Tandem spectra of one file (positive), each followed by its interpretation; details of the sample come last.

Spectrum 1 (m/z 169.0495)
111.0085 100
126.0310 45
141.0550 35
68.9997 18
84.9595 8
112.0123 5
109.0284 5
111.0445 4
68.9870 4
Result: Tentatively 2,6-Dimethoxyquinone, COC1=CC(=O)C=C(OC)C1=O (C8H8O4, [M+H]+). Class: Organooxygen compounds. RT = 1.8 min.
Chance of each structure for C8H8O4 [M+H]+: 2,6-Dimethoxyquinone, COC1=CC(=O)C=C(OC)C1=O, p=0.60; 2,5-Dimethoxy-1,4-benzoquinone, COC1=CC(=O)C(OC)=CC1=O, p=0.14; 4,5-dimethoxycyclohexa-3,5-diene-1,2-dione, COC1=CC(=O)C(=O)C=C1OC, p=0.05; 3,5-dimethoxycyclohexa-3,5-diene-1,2-dione, COC1=CC(=O)C(=O)C(OC)=C1, p=0.04; not listed, p=0.17
Assigned peaks: 109.0284: C6H5O2+ (C2H4O2 lost); 111.0085: C5H3O3+ (C3H6O lost); 111.0445: C6H7O2+ (C2H2O2 lost); 126.0310: C6H6O3+•; 141.0550: C7H9O3+ (CO lost)

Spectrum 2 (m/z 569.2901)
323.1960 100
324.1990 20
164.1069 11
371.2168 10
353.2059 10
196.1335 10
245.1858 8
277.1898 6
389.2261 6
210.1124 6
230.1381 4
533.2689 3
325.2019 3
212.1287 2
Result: Ranked ion formulas (unconfirmed): C28H45N2O8S+ (100% of fragment height). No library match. RT = 2.3 min

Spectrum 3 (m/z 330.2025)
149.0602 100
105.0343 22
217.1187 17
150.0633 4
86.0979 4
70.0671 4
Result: Best ion formula, uncertain: C15H28N3O5+. This ion alone may not settle the call. RT = 1.0 min.
Assigned peaks: 86.0979: C5H12N+; 105.0343: C7H5O+; 149.0602: C9H9O2+ (C6H19N3O3 lost); 217.1187: C9H17N2O4+ (C6H11NO lost)

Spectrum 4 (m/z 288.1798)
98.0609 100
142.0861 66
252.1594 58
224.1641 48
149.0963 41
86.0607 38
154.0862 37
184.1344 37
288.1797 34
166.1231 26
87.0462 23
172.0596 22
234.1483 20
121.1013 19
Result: Likely formula C14H25NO5 ([M+H]+, ion C14H26NO5+). RT = 2.7 min.
Assigned peaks: 86.0607: C4H8NO+; 98.0609: C5H8NO+ (C9H18O4 lost); 121.1013: C9H13+ (C5H13NO5 lost); 142.0861: C7H12NO2+ (C7H14O3 lost); 149.0963: C10H13O+ (C4H13NO4 lost); 154.0862: C8H12NO2+ (C6H14O3 lost); 166.1231: C10H16NO+ (C4H10O4 lost); 184.1344: C10H18NO2+ (C4H8O3 lost); 224.1641: C13H22NO2+ (CH2O2 + H2O lost); 234.1483: C14H20NO2+ (3 H2O lost); 252.1594: C14H22NO3+ (2 H2O lost); 288.1797: precursor

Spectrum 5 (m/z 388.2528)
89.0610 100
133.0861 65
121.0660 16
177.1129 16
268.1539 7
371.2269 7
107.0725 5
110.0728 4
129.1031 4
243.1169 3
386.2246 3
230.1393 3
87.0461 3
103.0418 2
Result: Likely Octaethylene glycol, OCCOCCOCCOCCOCCOCCOCCOCCO (C16H34O9, [M+NH4]+). RT = 2.9 min.
Chance of each structure for C16H34O9 [M+NH4]+: Octaethylene glycol, OCCOCCOCCOCCOCCOCCOCCOCCO, p=0.85; not listed, p=0.15
Assigned peaks: 89.0610: C4H9O2+ (*CCOCCO); 121.0660: C8H9O+; 133.0861: C6H13O3+ (*CCOCCOCCO); 177.1129: C8H17O4+ (*CCOCCOCCOCCO); 371.2269: C16H35O9+ (NH3 lost)

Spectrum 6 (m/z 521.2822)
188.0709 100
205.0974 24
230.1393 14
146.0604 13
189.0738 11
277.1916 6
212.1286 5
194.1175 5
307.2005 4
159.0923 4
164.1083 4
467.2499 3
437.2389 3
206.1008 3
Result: Likely formula C22H40N4O10 ([M+H]+, ion C22H41N4O10+). Class: Carboxylic acids and derivatives. This scan alone may not settle the call. RT = 1.0 min.
Assigned peaks: 146.0604: C9H8NO+; 188.0709: C11H10NO2+; 194.1175: C11H16NO2+; 205.0974: C11H13N2O2+; 212.1286: C11H18NO3+; 230.1393: C11H20NO4+; 277.1916: C16H25N2O2+

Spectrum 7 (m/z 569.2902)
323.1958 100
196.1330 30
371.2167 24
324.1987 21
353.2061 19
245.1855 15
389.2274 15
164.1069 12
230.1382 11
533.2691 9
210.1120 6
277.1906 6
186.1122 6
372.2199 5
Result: Neutral losses: C6H12O6 to 389.2274, C12H20O10 to 245.1855. Ranked ion formulas (unconfirmed): C28H45N2O8S+ (100% of fragment height). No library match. RT = 2.4 min

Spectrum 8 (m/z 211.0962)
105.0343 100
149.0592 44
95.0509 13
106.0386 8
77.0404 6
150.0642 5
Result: Likely 2-(2-Hydroxyethoxy)ethyl benzoate, O=C(OCCOCCO)c1ccccc1 (C11H14O4, [M+H]+). Class: Benzene and substituted derivatives. RT = 1.8 min.
Chance of each structure for C11H14O4 [M+H]+: 2-(2-Hydroxyethoxy)ethyl benzoate, O=C(OCCOCCO)c1ccccc1, p=0.75; not listed, p=0.25
Assigned peaks: 105.0343: C7H5O+ benzoyl; 149.0592: C9H9O2+ (*CCOC(=O)c1ccccc1)

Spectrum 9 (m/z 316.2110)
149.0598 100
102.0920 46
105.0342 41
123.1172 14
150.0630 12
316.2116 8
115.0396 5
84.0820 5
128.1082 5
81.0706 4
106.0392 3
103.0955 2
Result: Likely formula C16H29NO5 ([M+H]+, ion C16H30NO5+). This scan alone may not settle the call. RT = 2.4 min.
Chance of each structure for C16H29NO5 [M+H]+: COC(=O)CCC(=O)OCCN1C(C)(C)CC(O)CC1(C)C, p=0.09; CC1(C)CC(OC(=O)CCCC(=O)O)CC(C)(C)N1CCO (in silico), p=0.03; not listed, p=0.88
Assigned peaks: 81.0706: C6H9+; 84.0820: C5H10N+; 102.0920: C5H12NO+; 105.0342: C7H5O+; 115.0396: C5H7O3+; 123.1172: C9H15+ (C7H15NO5 lost); 128.1082: C7H14NO+ (C9H16O4 lost); 149.0598: C9H9O2+ (C7H21NO3 lost); 316.2116: precursor

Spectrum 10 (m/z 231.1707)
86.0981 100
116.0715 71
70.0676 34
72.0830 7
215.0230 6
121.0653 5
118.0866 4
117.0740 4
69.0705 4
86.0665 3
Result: The ion is C11H23N2O3+. This scan alone may not settle the call. Much of the strong signal is not assigned to this ion. RT = 1.0 min

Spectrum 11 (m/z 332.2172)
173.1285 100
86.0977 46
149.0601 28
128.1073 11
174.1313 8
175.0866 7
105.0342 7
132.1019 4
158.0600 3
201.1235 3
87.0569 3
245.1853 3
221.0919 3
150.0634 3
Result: Best ion formula, uncertain: C15H30N3O5+. RT = 3.1 min.
Chance of each structure for C15H29N3O5 [M+H]+: Ser-Leu-Leu, CC(C)CC(NC(=O)C(CC(C)C)NC(=O)C(N)CO)C(=O)O, p=0.15; Ser-Ile-Ile, CCC(C)C(NC(=O)C(NC(=O)C(N)CO)C(C)CC)C(=O)O, p=0.04; Thr-Val-Leu, CC(C)CC(NC(=O)C(NC(=O)C(N)C(C)O)C(C)C)C(=O)O, p=0.04; Ser-Ile-Leu, CCC(C)C(NC(=O)C(N)CO)C(=O)NC(CC(C)C)C(=O)O, p=0.04; Ser-Leu-Ile, CCC(C)C(NC(=O)C(CC(C)C)NC(=O)C(N)CO)C(=O)O, p=0.03; not listed, p=0.70
Assigned peaks: 86.0977: C5H12N+; 105.0342: C7H5O+; 128.1073: C7H14NO+; 149.0601: C9H9O2+ (C6H21N3O3 lost); 173.1285: C8H17N2O2+ (C7H13NO3 lost); 175.0866: C10H11N2O+ (C5H19NO4 lost)

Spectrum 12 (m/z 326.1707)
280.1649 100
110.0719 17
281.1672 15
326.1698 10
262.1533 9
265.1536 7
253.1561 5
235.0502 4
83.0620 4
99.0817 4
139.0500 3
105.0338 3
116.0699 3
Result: Likely formula C15H23N3O5 ([M+H]+, ion C15H24N3O5+). Class: Carboxylic acids and derivatives. RT = 2.0 min.
Chance of each structure for C15H23N3O5 [M+H]+: O=C(O)CCCCCCCC(=O)NC(Cc1cnc[nH]1)C(=O)O (in silico), p=0.20; not listed, p=0.80
Assigned peaks: 99.0817: C6H11O+; 110.0719: C5H8N3+; 253.1561: C13H21N2O3+ (C2H3NO2 lost); 265.1536: C14H21N2O3+ (CH3NO2 lost); 280.1649: C14H22N3O3+ (CH2O2 lost); 326.1698: precursor

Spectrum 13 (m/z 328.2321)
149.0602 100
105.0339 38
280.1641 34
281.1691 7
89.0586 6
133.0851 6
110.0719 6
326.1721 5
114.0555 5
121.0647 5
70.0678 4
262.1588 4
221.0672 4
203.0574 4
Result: Best ion formula, uncertain: C14H34NO7+. The call may need more than this one scan. RT = 2.1 min.
Chance of each structure for C14H30O7 [M+NH4]+: CCC(CO)(CO)COCCOCCOCCOCCO, p=0.22; not listed, p=0.78
Assigned peaks: 105.0339: C7H5O+; 121.0647: C8H9O+; 149.0602: C9H9O2+ (C5H25NO5 lost)

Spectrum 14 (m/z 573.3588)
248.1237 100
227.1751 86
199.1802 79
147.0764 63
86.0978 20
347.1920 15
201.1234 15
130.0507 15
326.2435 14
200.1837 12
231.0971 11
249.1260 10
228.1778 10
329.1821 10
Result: [M+H]+ of C26H48N6O8; a weak lead is CCC(C)C(NC(=O)C(N)CC(C)C)C(=O)NC(C(=O)NC(C(=O)NC(CCC(N)=O)C(=O)O)C(C)O)C(C)C or something close to it. RT = 2.8 min.
Chance of each structure for C26H48N6O8 [M+H]+: CCC(C)C(NC(=O)C(N)CC(C)C)C(=O)NC(C(=O)NC(C(=O)NC(CCC(N)=O)C(=O)O)C(C)O)C(C)C, p=0.25; not listed, p=0.75
Assigned peaks: 86.0978: C5H12N+; 130.0507: C5H8NO3+; 147.0764: C5H11N2O3+; 199.1802: C11H23N2O+; 201.1234: C9H17N2O3+; 227.1751: C12H23N2O2+; 329.1821: C14H25N4O5+

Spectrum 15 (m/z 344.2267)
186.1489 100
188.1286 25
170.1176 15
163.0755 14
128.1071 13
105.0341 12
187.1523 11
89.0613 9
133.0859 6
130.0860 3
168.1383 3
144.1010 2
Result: Best ion formula, uncertain: C14H34NO8+. RT = 2.6 min.
Assigned peaks: 105.0341: C7H5O+; 133.0859: C6H13O3+; 163.0755: C10H11O2+ (C4H23NO6 lost); 170.1176: C9H16NO2+ (C5H18O6 lost); 186.1489: C10H20NO2+ (C4H14O6 lost); 188.1286: C9H18NO3+ (C5H16O5 lost)

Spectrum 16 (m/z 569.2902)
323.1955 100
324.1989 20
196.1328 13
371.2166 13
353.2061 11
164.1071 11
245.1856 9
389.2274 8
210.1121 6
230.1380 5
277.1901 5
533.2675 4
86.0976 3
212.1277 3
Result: Ranked ion formulas (unconfirmed): C28H45N2O8S+ (100% of fragment height). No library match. RT = 2.3 min

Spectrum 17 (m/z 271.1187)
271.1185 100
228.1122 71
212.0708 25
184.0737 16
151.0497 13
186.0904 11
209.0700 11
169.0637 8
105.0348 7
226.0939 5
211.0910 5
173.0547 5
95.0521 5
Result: Likely formula C14H14N4O2 ([M+H]+, ion C14H15N4O2+). RT = 1.7 min.
Assigned peaks: 105.0348: C7H5O+ (C7H10N4O lost); 151.0497: C7H7N2O2+ (C7H8N2 lost); 169.0637: C10H7N3+•; 184.0737: C10H8N4+•; 186.0904: C10H10N4+•; 212.0708: C13H10NO2+ (CH5N3 lost); 228.1122: C13H14N3O+ (HNCO lost); 271.1185: precursor

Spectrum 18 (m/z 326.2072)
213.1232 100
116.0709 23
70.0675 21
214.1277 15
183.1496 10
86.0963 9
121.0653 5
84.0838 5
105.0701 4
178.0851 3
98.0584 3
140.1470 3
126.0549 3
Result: [M+H]+ of C16H27N3O4; a weak lead is Ile-Pro-Pro, CCC(C)C(N)C(=O)N1CCCC1C(=O)N1CCCC1C(=O)O or something close to it. RT = 0.8 min.
Chance of each structure for C16H27N3O4 [M+H]+: Ile-Pro-Pro, CCC(C)C(N)C(=O)N1CCCC1C(=O)N1CCCC1C(=O)O, p=0.34; Leu-Pro-Pro, CC(C)CC(N)C(=O)N1CCCC1C(=O)N1CCCC1C(=O)O, p=0.30; not listed, p=0.36
Assigned peaks: 86.0963: C5H12N+; 116.0709: C5H10NO2+; 121.0653: C8H9O+; 183.1496: C10H19N2O+ (C6H9NO3 lost); 213.1232: C10H17N2O3+ (C6H11NO lost)

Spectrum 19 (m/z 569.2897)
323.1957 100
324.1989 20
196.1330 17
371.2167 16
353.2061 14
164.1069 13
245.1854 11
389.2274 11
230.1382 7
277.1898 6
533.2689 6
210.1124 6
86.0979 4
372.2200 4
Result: Neutral losses: C6H12O6 to 389.2274, C12H20O10 to 245.1854. Ranked ion formulas (unconfirmed): C28H45N2O8S+ (100% of fragment height). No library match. RT = 2.3 min

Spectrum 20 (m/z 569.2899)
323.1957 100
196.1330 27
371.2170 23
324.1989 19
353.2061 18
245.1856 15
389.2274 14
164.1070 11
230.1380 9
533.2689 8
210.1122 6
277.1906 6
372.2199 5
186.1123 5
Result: Neutral losses: C6H12O6 to 389.2274, C12H20O10 to 245.1856. Ranked ion formulas (unconfirmed): C28H45N2O8S+ (100% of fragment height). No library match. RT = 2.4 min

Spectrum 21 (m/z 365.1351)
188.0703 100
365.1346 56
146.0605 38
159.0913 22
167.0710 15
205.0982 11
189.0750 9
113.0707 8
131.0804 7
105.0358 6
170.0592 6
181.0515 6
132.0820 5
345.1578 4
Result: Best ion formula, uncertain: C20H22NaO5+. This scan alone may not settle the call. Much of the strong signal is not assigned to this ion. RT = 2.0 min

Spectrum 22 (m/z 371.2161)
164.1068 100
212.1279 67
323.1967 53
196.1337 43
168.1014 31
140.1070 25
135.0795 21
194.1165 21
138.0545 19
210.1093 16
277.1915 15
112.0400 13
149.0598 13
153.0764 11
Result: Best ion formula, uncertain: C18H31N2O6+. RT = 2.4 min.
Assigned peaks: 112.0400: C5H6NO2+; 138.0545: C7H8NO2+; 140.1070: C8H14NO+; 149.0598: C9H9O2+; 153.0764: C5H13O5+; 164.1068: C10H14NO+; 168.1014: C9H14NO2+; 196.1337: C11H18NO2+ (C7H13NO4 lost); 212.1279: C11H18NO3+ (C7H13NO3 lost); 277.1915: C16H25N2O2+ (C2H6O4 lost); 323.1967: C17H27N2O4+ (CH4O2 lost)

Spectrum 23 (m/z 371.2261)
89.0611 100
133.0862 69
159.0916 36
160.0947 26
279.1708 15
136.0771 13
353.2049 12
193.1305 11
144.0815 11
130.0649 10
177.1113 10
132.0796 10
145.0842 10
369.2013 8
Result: Best ion formula, uncertain: C16H35O9+. This ion alone may not settle the call. RT = 2.8 min.
Assigned peaks: 89.0611: C4H9O2+; 133.0862: C6H13O3+

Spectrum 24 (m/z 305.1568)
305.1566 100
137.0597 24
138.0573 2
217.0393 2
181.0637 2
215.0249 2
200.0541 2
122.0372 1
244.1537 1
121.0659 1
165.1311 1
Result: Likely Hexaethylene glycol, OCCOCCOCCOCCOCCOCCO (C12H26O7, [M+Na]+). This ion alone may not settle the call. RT = 2.1 min.
Assigned peaks: 121.0659: C8H9O+ (C4H17NaO6 lost); 137.0597: C8H9O2+ (C4H17NaO5 lost); 305.1566: precursor

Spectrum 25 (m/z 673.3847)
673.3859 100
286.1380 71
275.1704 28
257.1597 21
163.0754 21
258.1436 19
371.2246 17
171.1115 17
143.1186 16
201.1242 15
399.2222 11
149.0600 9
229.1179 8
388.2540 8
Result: [M+H]+ of C29H52N8O10; a weak lead is CCC(C)C(NC(=O)C(CC(=O)O)NC(=O)C(CC(C)C)NC(=O)CN)C(=O)NC(CCC(N)=O)C(=O)NC(CCCCN)C(=O)O or something close to it. RT = 2.4 min.
Chance of each structure for C29H52N8O10 [M+H]+: CCC(C)C(NC(=O)C(CC(=O)O)NC(=O)C(CC(C)C)NC(=O)CN)C(=O)NC(CCC(N)=O)C(=O)NC(CCCCN)C(=O)O, p=0.35; not listed, p=0.65
Assigned peaks: 143.1186: C7H15N2O+; 149.0600: C9H9O2+; 163.0754: C10H11O2+; 201.1242: C9H17N2O3+; 258.1436: C9H18N6O3+•; 673.3859: precursor

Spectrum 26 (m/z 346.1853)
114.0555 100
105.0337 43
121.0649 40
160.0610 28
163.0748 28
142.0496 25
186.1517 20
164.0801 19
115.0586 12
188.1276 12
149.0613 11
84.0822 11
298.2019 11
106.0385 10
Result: By mass alone: 114.0555 C5H8NO2+, 84.0822 C5H10N+. No formula scored well. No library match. RT = 2.9 min

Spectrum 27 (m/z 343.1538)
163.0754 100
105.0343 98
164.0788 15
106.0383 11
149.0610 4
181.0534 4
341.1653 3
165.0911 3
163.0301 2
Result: Tentatively Di(propylene glycol) dibenzoate, CC(COCC(C)OC(=O)c1ccccc1)OC(=O)c1ccccc1 (C20H22O5, [M+H]+). Class: Benzene and substituted derivatives. RT = 1.1 min.
Chance of each structure for C20H22O5 [M+H]+: Di(propylene glycol) dibenzoate, CC(COCC(C)OC(=O)c1ccccc1)OC(=O)c1ccccc1, p=0.61; 2-(2-benzoyloxypropoxy)propyl benzoate, CC(COC(=O)c1ccccc1)OCC(C)OC(=O)c1ccccc1, p=0.11; 3-(3-benzoyloxypropoxy)propyl benzoate, O=C(OCCCOCCCOC(=O)c1ccccc1)c1ccccc1, p=0.10; 2-(1-benzoyloxypropan-2-yloxy)propyl benzoate, CC(COC(=O)c1ccccc1)OC(C)COC(=O)c1ccccc1, p=0.09; not listed, p=0.09
Assigned peaks: 105.0343: C7H5O+; 149.0610: C9H9O2+ (C11H14O3 lost); 163.0754: C10H11O2+ (C10H12O3 lost)

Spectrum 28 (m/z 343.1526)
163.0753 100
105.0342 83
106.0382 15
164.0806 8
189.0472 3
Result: Tentatively Di(propylene glycol) dibenzoate, CC(COCC(C)OC(=O)c1ccccc1)OC(=O)c1ccccc1 (C20H22O5, [M+H]+). Class: Benzene and substituted derivatives. RT = 1.7 min.
Chance of each structure for C20H22O5 [M+H]+: Di(propylene glycol) dibenzoate, CC(COCC(C)OC(=O)c1ccccc1)OC(=O)c1ccccc1, p=0.61; 2-(2-benzoyloxypropoxy)propyl benzoate, CC(COC(=O)c1ccccc1)OCC(C)OC(=O)c1ccccc1, p=0.11; 3-(3-benzoyloxypropoxy)propyl benzoate, O=C(OCCCOCCCOC(=O)c1ccccc1)c1ccccc1, p=0.10; 2-(1-benzoyloxypropan-2-yloxy)propyl benzoate, CC(COC(=O)c1ccccc1)OC(C)COC(=O)c1ccccc1, p=0.09; not listed, p=0.09
Assigned peaks: 105.0342: C7H5O+; 163.0753: C10H11O2+ (C10H12O3 lost)

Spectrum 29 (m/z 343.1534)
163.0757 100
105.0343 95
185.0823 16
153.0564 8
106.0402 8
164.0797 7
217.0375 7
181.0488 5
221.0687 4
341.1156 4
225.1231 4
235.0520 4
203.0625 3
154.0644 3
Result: Tentatively Di(propylene glycol) dibenzoate, CC(COCC(C)OC(=O)c1ccccc1)OC(=O)c1ccccc1 (C20H22O5, [M+H]+). Class: Benzene and substituted derivatives. RT = 2.2 min.
Chance of each structure for C20H22O5 [M+H]+: Di(propylene glycol) dibenzoate, CC(COCC(C)OC(=O)c1ccccc1)OC(=O)c1ccccc1, p=0.59; 2-(2-benzoyloxypropoxy)propyl benzoate, CC(COC(=O)c1ccccc1)OCC(C)OC(=O)c1ccccc1, p=0.11; 3-(3-benzoyloxypropoxy)propyl benzoate, O=C(OCCCOCCCOC(=O)c1ccccc1)c1ccccc1, p=0.10; 2-(1-benzoyloxypropan-2-yloxy)propyl benzoate, CC(COC(=O)c1ccccc1)OC(C)COC(=O)c1ccccc1, p=0.09; not listed, p=0.11
Assigned peaks: 105.0343: C7H5O+; 163.0757: C10H11O2+ (C10H12O3 lost); 181.0488: C9H9O4+ (C11H14O lost); 185.0823: C9H13O4+ (C11H10O lost)

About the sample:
Sample origin: Homo sapiens
Mass spectrometer: maXis
Preparation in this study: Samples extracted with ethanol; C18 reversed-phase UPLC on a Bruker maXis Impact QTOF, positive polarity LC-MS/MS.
Clinical group: healthy late preterm infant
Method: C18 RP-UPLC maXis Impact positive mode
Material: feces
